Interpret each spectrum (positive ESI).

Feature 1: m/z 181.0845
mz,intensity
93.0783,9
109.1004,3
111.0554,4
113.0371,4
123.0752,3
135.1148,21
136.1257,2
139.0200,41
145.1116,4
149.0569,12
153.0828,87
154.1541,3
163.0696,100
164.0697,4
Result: Tentative composition C10H13O3+. This scan alone may not settle the call. Some main peaks are unassigned, so the spectrum may be mixed. Elutes at 671 s.

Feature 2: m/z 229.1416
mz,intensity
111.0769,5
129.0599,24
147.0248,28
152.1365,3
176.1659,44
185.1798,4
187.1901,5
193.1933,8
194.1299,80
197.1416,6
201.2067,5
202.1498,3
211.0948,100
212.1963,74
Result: Tentative composition C12H21O4+. This scan alone may not settle the call. Some main peaks are unassigned, so the spectrum may be mixed. Elutes at 665 s.

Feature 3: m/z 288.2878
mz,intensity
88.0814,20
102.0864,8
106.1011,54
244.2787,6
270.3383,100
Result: Tentative composition C17H38NO2+. This scan alone may not settle the call. Some main peaks are unassigned, so the spectrum may be mixed. Elutes at 675 s.

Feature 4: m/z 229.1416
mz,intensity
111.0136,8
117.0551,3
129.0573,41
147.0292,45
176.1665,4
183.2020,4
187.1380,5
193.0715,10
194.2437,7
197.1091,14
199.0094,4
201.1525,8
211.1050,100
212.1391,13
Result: Tentative composition C12H21O4+. This scan alone may not settle the call. Some main peaks are unassigned, so the spectrum may be mixed. Elutes at 661 s.

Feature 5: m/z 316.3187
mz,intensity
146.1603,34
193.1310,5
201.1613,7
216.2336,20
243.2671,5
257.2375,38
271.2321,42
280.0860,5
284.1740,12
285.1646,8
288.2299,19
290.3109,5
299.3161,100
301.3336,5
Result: Tentative composition C19H42NO2+. This scan alone may not settle the call. Some main peaks are unassigned, so the spectrum may be mixed. Elutes at 670 s.

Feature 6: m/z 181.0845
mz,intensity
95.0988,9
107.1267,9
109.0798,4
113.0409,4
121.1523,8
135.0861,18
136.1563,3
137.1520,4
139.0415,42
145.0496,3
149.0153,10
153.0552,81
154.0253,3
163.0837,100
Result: Tentative composition C10H13O3+. This scan alone may not settle the call. Some main peaks are unassigned, so the spectrum may be mixed. Elutes at 672 s.

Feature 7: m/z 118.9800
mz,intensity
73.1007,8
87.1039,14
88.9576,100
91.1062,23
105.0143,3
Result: Likely inorganic or metal-containing ion. This scan alone may not settle the call. Elutes at 655 s.

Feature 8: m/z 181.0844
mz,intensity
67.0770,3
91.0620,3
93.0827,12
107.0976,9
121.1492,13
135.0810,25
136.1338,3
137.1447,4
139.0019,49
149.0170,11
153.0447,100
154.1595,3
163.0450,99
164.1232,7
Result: Tentative composition C10H13O3+. This scan alone may not settle the call. Some main peaks are unassigned, so the spectrum may be mixed. Elutes at 668 s.

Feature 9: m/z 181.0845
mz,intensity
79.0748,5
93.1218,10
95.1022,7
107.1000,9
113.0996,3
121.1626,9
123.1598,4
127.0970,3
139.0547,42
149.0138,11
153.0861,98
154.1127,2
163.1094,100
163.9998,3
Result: Tentative composition C10H13O3+. This scan alone may not settle the call. Some main peaks are unassigned, so the spectrum may be mixed. Elutes at 669 s.

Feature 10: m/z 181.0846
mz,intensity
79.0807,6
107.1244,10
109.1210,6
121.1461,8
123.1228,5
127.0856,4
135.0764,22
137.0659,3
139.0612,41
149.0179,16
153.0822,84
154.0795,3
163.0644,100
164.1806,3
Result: Tentative composition C10H13O3+. This scan alone may not settle the call. Some main peaks are unassigned, so the spectrum may be mixed. Elutes at 673 s.

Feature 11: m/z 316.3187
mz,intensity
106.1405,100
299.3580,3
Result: Tentative composition C19H42NO2+. This scan alone may not settle the call. Some main peaks are unassigned, so the spectrum may be mixed. Elutes at 671 s.

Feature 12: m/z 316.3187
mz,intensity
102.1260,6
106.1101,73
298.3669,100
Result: Tentative composition C19H42NO2+. This scan alone may not settle the call. Some main peaks are unassigned, so the spectrum may be mixed. Elutes at 673 s.

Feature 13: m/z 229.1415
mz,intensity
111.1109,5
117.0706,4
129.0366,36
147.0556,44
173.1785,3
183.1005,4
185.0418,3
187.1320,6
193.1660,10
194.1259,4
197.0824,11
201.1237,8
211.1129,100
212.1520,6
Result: Tentative composition C12H21O4+. This scan alone may not settle the call. Some main peaks are unassigned, so the spectrum may be mixed. Elutes at 660 s.

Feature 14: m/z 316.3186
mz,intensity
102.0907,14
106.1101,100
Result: Tentative composition C19H42NO2+. This scan alone may not settle the call. Some main peaks are unassigned, so the spectrum may be mixed. Elutes at 674 s.

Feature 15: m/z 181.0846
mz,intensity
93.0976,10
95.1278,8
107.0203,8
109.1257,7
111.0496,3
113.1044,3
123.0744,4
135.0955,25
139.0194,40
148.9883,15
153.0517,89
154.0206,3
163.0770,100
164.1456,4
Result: Tentative composition C10H13O3+. This scan alone may not settle the call. Some main peaks are unassigned, so the spectrum may be mixed. Elutes at 674 s.

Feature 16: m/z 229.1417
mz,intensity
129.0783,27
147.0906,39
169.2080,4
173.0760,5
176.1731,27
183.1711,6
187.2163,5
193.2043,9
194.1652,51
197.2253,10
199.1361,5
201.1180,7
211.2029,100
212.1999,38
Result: Tentative composition C12H21O4+. This scan alone may not settle the call. Some main peaks are unassigned, so the spectrum may be mixed. Elutes at 664 s.

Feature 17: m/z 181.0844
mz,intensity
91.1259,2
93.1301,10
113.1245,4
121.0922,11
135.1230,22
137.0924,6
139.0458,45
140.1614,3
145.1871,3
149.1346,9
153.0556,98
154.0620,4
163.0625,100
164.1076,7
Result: Tentative composition C10H13O3+. This scan alone may not settle the call. Some main peaks are unassigned, so the spectrum may be mixed. Elutes at 670 s.

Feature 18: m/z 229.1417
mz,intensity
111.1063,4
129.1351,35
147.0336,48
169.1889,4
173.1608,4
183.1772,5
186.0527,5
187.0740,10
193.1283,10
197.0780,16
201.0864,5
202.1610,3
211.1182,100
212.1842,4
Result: Tentative composition C12H21O4+. This scan alone may not settle the call. Some main peaks are unassigned, so the spectrum may be mixed. Elutes at 656 s.

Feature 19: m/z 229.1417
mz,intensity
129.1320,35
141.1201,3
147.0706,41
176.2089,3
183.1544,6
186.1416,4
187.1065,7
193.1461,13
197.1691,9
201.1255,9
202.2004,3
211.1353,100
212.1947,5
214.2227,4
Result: Tentative composition C12H21O4+. This scan alone may not settle the call. Some main peaks are unassigned, so the spectrum may be mixed. Elutes at 658 s.

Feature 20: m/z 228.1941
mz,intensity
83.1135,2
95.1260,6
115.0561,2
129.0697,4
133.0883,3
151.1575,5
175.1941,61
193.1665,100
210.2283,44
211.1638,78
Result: Tentative composition C13H26NO2+. This scan alone may not settle the call. Some main peaks are unassigned, so the spectrum may be mixed. Elutes at 666 s.

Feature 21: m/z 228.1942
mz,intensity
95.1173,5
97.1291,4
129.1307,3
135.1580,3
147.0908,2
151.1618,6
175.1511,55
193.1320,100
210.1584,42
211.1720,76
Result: Composition C13H26NO2+; not identified further. This scan alone may not settle the call. Some main peaks are unassigned, so the spectrum may be mixed. Elutes at 665 s.

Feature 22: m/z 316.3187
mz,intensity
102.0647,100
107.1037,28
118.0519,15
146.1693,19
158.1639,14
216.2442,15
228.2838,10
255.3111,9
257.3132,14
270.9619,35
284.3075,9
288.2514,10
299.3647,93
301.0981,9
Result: Tentative composition C19H42NO2+. This scan alone may not settle the call. Some main peaks are unassigned, so the spectrum may be mixed. Elutes at 672 s.

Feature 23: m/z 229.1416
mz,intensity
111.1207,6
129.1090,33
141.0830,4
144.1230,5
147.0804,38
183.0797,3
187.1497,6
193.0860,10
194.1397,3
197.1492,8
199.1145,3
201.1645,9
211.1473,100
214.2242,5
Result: Tentative composition C12H21O4+. This scan alone may not settle the call. Some main peaks are unassigned, so the spectrum may be mixed. Elutes at 657 s.

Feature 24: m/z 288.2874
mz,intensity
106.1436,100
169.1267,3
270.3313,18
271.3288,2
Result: Tentative composition C17H38NO2+. This scan alone may not settle the call. Some main peaks are unassigned, so the spectrum may be mixed. Elutes at 657 s.

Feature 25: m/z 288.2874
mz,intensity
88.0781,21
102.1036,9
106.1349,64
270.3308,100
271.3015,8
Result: Tentative composition C17H38NO2+. This scan alone may not settle the call. Some main peaks are unassigned, so the spectrum may be mixed. Elutes at 670 s.

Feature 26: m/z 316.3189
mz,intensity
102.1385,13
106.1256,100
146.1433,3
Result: Tentative composition C19H42NO2+. This scan alone may not settle the call. Some main peaks are unassigned, so the spectrum may be mixed. Elutes at 675 s.

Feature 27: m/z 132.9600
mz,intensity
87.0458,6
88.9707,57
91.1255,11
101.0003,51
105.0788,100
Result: Likely inorganic or metal-containing ion. This scan alone may not settle the call. Elutes at 666 s.

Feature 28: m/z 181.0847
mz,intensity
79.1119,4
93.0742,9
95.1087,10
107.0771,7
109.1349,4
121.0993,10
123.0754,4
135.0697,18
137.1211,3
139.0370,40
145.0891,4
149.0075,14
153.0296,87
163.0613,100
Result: Tentative composition C10H13O3+. This scan alone may not settle the call. Some main peaks are unassigned, so the spectrum may be mixed. Elutes at 675 s.

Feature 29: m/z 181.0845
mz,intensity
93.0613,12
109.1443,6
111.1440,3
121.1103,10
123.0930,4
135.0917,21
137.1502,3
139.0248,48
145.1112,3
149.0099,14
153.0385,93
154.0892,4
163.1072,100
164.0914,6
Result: Tentative composition C10H13O3+. This scan alone may not settle the call. Some main peaks are unassigned, so the spectrum may be mixed. Elutes at 672 s.

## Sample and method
MS platform: LTQ Orbitrap Velos (Thermo Scientific)
Study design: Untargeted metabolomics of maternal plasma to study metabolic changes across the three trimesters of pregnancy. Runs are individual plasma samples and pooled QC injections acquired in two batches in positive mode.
Run type: pooled QC
Project: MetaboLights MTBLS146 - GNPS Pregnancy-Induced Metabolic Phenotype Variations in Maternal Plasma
Keywords: Homo sapiens
Repository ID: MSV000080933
